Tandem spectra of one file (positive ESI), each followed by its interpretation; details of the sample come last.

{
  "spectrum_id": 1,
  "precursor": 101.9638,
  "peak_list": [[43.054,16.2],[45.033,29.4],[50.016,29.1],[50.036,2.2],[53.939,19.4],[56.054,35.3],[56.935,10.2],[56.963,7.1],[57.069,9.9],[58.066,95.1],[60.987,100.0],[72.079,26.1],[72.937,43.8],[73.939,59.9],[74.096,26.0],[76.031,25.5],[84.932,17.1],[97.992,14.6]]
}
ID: Likely inorganic or metal-containing ion.

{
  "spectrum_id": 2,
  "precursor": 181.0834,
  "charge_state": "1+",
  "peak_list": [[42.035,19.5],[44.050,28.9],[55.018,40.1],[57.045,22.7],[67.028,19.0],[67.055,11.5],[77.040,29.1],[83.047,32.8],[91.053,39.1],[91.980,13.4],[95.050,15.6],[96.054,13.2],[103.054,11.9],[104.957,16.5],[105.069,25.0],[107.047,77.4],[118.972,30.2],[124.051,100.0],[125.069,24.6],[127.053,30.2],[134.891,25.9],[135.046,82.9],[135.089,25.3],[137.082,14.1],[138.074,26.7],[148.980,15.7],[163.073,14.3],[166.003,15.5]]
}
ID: Precursor loses H2O to 163.073. Low-mass fragments fit 67.055 C5H7+, 57.045 C2H5N2+, 55.018 C3H3O+, 44.050 C2H6N+.

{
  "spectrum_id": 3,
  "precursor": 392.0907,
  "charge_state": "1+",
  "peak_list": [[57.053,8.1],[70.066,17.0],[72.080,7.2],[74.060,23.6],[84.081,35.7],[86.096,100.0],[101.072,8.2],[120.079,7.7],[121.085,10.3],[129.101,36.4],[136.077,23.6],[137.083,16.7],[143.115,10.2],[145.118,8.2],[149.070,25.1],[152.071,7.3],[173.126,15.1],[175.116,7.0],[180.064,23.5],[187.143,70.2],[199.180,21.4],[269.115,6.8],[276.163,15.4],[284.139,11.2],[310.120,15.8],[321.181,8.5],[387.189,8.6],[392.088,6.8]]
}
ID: Low-mass fragments fit 152.071 C8H10NO2+, 136.077 C8H10NO+, 121.085 C5H13O3+, 86.096 C5H12N+, 84.081 C5H10N+, 74.060 C3H8NO+, 72.080 C4H10N+, 70.066 C4H8N+. Possible markers: 136.077 (tyrosine immonium), 86.096 (leucine or isoleucine immonium), 84.081 (lysine or pipecolate immonium).

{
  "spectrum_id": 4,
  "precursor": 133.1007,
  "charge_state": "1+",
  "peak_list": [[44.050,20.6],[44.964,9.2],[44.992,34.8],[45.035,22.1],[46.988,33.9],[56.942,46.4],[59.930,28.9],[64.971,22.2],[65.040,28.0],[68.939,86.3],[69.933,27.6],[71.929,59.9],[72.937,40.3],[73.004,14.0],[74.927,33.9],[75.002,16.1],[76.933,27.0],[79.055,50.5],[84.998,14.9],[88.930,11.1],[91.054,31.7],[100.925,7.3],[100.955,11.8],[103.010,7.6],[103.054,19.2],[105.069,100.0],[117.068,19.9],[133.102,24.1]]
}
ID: Ion formula probably C10H13+. Much of the strong signal is not assigned to this ion.

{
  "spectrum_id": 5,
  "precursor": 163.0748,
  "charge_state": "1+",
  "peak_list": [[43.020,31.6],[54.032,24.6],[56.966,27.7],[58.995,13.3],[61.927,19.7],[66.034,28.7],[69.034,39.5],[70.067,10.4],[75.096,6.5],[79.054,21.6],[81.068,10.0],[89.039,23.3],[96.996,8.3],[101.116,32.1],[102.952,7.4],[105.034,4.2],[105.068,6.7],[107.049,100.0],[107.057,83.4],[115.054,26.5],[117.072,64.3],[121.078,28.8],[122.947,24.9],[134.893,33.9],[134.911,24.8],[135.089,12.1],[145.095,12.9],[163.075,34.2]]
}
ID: Low-mass fragments fit 115.054 C9H7+, 89.039 C7H5+, 79.054 C6H7+, 69.034 C4H5O+.

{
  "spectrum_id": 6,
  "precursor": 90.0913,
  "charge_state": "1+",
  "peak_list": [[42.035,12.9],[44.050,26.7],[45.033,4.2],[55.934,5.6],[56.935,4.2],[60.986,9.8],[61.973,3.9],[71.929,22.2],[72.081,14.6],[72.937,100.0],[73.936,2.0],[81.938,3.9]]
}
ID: The ion is C4H12NO+. Much of the strong signal is not assigned to this ion.

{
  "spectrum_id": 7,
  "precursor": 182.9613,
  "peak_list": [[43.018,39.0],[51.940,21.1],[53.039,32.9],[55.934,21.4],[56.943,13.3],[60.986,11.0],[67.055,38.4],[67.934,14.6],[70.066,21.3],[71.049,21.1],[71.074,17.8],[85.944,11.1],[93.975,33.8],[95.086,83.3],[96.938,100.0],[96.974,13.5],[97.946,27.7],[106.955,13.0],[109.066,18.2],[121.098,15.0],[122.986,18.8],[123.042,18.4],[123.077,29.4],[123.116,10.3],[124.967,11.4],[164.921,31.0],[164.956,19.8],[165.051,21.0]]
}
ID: Low-mass fragments fit 43.018 C2H3O+.

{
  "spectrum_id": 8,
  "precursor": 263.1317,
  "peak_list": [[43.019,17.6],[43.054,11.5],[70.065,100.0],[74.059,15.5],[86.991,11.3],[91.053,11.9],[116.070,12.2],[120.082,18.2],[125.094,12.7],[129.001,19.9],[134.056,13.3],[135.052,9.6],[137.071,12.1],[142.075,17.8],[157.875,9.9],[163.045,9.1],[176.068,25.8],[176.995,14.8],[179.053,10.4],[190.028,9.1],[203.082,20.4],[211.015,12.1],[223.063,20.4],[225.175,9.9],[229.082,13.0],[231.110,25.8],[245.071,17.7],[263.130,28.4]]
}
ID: Low-mass fragments fit 74.059 C3H8NO+, 70.065 C4H8N+, 43.054 C3H7+. Possible markers: 70.065 (proline immonium).

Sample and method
Source: Homo sapiens
Acquired on: 6545 Q-TOF LC/MS
Study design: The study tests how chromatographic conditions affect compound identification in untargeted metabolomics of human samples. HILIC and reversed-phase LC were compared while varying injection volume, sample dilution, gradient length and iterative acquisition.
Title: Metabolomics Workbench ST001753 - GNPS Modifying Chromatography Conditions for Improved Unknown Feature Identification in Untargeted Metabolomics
Tags: GNPS
